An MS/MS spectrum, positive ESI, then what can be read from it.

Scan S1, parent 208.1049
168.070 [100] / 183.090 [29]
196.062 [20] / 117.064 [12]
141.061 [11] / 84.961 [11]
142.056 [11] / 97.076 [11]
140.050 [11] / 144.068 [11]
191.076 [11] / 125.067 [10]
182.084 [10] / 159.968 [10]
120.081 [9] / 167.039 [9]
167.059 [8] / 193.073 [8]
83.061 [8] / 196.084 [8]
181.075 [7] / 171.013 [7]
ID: Small ions: 97.076 C5H9N2+, 83.061 C4H7N2+. Retention time: 3.3 min.

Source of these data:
Sample origin: Pseudomonas aeruginosa
Acquired on: maXis
Treatment: no bicarbonate (control)
Strain: PAO1
Dataset: Bicarbonate and Pseudomonas 3D
